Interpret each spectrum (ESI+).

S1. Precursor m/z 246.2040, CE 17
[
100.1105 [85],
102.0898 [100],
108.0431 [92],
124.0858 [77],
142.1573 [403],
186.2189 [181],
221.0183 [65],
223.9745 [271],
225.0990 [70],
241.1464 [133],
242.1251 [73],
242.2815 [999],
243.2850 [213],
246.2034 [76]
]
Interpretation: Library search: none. No confident formula. Fragments with one fitting formula: 142.1573 C9H20N+, 100.1105 C6H14N+. RT = 1.9 min

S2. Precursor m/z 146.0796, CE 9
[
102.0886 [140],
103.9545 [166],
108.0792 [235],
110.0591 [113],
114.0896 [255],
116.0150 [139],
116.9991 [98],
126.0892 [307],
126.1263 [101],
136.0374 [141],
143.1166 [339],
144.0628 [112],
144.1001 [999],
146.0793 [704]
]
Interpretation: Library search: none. No confident formula. Losses from the precursor: 2 H2O to 110.0591. Fragments with one fitting formula: 108.0792 C7H10N+. RT = 1.9 min

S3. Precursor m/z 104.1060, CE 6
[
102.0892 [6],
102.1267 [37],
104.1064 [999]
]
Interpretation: Tentative composition C5H14NO+. Possibly formed in the source. RT = 1.9 min

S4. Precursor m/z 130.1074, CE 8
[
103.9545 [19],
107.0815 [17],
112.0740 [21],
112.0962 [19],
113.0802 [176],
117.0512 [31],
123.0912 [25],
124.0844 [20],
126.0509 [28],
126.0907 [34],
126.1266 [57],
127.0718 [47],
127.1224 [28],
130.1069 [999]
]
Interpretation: Tentative composition C4H12N5+. RT = 1.9 min

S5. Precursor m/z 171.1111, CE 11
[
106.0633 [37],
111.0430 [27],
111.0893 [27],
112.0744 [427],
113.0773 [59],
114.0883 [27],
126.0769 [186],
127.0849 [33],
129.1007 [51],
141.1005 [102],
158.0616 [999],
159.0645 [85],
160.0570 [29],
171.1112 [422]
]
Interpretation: Tentative composition C8H15N2O2+. Another ion of the same compound would help confirm this. The spectrum may be mixed. RT = 2.0 min

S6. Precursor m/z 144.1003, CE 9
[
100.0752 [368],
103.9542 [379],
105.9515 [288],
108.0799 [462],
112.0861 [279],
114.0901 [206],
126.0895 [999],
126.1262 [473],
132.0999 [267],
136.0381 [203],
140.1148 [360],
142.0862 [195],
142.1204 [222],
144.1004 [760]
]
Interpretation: Tentative composition C7H14NO2+. RT = 2.0 min

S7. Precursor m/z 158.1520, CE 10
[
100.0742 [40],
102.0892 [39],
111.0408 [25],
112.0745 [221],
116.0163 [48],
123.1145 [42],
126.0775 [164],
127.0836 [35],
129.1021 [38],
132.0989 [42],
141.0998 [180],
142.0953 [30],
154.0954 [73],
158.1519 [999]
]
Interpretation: Tentative composition C9H20NO+. A better scan would help confirm this. The spectrum may be mixed. RT = 2.1 min

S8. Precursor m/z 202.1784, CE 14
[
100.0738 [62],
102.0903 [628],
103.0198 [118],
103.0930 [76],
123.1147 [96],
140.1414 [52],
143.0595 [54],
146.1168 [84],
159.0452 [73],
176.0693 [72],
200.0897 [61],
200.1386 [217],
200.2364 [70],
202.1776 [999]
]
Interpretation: Tentative composition C11H24NO2+. RT = 2.2 min

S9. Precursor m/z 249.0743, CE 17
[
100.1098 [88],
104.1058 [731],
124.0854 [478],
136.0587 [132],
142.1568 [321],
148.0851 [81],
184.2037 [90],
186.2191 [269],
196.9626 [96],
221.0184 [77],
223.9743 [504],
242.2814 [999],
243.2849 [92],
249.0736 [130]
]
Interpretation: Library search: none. No confident formula. Fragments with one fitting formula: 124.0854 C6H10N3+, 104.1058 C5H14NO+. Often a marker: 104.1058 (choline); isomers are possible. RT = 2.3 min

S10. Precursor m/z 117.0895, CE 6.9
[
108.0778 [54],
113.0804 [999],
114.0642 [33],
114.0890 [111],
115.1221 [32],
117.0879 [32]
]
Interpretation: Tentative composition C6H13O2+. Possibly formed in the source. Some main peaks are unassigned, so the spectrum may be mixed. RT = 2.5 min

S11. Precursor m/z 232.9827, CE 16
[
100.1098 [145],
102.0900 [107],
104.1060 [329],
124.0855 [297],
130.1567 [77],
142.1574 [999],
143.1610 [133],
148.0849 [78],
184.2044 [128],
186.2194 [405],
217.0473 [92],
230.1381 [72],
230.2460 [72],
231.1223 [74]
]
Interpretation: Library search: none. No confident formula. RT = 2.6 min

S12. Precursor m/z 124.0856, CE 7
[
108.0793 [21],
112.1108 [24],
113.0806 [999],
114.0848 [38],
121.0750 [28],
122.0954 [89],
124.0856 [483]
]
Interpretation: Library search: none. No confident formula. RT = 2.7 min

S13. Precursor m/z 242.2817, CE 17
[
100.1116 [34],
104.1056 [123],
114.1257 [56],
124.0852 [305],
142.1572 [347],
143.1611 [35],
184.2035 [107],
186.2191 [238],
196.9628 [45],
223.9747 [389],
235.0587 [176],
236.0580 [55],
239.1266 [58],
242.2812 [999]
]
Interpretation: Tentative composition C16H36N+. RT = 2.7 min

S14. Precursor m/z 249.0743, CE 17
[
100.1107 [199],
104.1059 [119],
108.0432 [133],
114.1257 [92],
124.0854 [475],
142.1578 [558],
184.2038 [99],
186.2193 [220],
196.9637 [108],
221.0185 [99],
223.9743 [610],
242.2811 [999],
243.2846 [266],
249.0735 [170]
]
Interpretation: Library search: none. No confident formula. Fragments with one fitting formula: 124.0854 C6H10N3+, 104.1059 C5H14NO+, 100.1107 C6H14N+. RT = 2.7 min

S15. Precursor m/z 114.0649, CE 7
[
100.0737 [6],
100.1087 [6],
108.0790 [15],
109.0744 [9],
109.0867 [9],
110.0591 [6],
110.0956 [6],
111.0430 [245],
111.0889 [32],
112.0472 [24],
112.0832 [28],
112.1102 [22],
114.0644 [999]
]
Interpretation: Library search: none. No confident formula. RT = 2.7 min

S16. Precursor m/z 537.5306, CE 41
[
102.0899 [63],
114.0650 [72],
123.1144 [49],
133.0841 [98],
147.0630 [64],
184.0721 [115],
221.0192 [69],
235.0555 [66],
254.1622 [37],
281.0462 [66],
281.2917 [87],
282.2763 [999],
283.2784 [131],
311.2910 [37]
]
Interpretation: [M+H]+ of C34H68N2O2; a weak lead is N-[2-(hexadecanoylamino)ethyl]hexadecanamide, CCCCCCCCCCCCCCCC(=O)NCCNC(=O)CCCCCCCCCCCCCCC or something close to it. A better scan would help confirm this. (p = 0.62). RT = 2.7 min.
Ranked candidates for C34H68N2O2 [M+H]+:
  N-[2-(hexadecanoylamino)ethyl]hexadecanamide, CCCCCCCCCCCCCCCC(=O)NCCNC(=O)CCCCCCCCCCCCCCC 0.62
  not listed 0.38
Peaks:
  282.2763 C18H36NO+
  281.2917 C18H37N2+
  102.0899 C5H12NO+

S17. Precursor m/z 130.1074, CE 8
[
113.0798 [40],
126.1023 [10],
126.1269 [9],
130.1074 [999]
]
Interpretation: The ion is C4H12N5+. A better scan would help confirm this. RT = 2.7 min

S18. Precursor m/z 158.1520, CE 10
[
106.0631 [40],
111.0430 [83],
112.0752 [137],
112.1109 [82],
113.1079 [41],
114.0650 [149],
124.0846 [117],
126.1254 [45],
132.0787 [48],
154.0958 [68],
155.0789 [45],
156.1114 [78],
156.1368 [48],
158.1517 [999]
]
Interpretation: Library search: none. No confident formula. Losses from the precursor: CH4O to 126.1254, C2H6O to 112.1109. Fragments with one fitting formula: 112.1109 C7H14N+. RT = 2.8 min

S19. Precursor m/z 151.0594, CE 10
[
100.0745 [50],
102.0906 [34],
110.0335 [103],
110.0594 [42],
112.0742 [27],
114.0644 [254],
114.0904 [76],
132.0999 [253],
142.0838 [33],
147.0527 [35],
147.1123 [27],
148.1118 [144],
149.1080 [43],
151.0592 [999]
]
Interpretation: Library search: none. No confident formula. Fragments with one fitting formula: 110.0335 C4H4N3O+. RT = 2.8 min

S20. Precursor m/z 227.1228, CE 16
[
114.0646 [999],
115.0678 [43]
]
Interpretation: Tentative composition C8H15N6O2+. (p = 0.62). RT = 2.9 min.
Peaks:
  114.0646 C4H8N3O+

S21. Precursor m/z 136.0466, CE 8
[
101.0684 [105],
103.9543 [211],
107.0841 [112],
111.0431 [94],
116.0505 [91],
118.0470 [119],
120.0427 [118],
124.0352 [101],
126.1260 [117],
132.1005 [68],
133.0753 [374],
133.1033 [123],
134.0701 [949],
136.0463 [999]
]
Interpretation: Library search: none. No confident formula. RT = 3.0 min

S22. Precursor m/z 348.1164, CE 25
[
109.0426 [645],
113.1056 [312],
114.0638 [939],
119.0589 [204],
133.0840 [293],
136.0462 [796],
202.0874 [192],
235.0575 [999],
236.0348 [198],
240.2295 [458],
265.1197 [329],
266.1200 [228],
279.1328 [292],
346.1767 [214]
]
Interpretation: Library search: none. No confident formula. Fragments with one fitting formula: 119.0589 C7H7N2+, 113.1056 C6H13N2+. RT = 3.0 min

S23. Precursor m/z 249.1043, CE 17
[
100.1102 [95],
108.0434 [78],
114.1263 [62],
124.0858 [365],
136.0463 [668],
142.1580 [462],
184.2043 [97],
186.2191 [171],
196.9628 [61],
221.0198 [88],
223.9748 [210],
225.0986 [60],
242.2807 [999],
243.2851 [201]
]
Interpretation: Tentative composition C8H14N6NaO2+. Another ion of the same compound would help confirm this. Some main peaks are unassigned, so the spectrum may be mixed. RT = 3.0 min

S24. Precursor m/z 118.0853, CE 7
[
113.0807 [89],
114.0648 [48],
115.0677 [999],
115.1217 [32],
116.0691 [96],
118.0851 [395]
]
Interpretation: Tentative composition C5H12NO2+. Some main peaks are unassigned, so the spectrum may be mixed. RT = 3.0 min

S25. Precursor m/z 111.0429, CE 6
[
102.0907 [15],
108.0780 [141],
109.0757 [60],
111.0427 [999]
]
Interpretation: Tentative composition C6H7O2+. Possibly formed in the source. RT = 3.1 min

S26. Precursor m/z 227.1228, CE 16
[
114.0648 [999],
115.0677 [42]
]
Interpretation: The ion is C8H15N6O2+. (p = 0.97). RT = 3.2 min.
Peaks:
  114.0648 C4H8N3O+

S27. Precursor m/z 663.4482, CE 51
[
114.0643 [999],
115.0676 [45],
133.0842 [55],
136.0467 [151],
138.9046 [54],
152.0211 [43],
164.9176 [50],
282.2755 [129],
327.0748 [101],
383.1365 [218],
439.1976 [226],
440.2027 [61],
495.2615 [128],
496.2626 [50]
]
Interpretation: The ion is C42H64O4P+. Some main peaks are unassigned, so the spectrum may be mixed. RT = 3.3 min

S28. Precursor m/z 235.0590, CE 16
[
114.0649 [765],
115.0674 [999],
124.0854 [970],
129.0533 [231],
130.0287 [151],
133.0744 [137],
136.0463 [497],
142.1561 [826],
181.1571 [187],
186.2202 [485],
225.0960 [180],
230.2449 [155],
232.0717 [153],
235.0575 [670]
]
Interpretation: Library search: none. No confident formula. Fragments with one fitting formula: 124.0854 C6H10N3+, 114.0649 C4H8N3O+. RT = 3.3 min

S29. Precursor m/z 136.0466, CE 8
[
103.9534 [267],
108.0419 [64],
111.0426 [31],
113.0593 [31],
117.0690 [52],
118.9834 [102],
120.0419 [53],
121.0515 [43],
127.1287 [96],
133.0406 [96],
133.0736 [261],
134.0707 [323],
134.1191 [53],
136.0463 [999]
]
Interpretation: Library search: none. No confident formula. RT = 3.3 min

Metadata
Source: Homo sapiens
Instrument: Agilent 6550 QTOF
Sample metadata: method: HILIC positive mode; clinical group: unexplained infertility; material: follicular fluid; sample source: Follicular fluid; fertility status: UI
Data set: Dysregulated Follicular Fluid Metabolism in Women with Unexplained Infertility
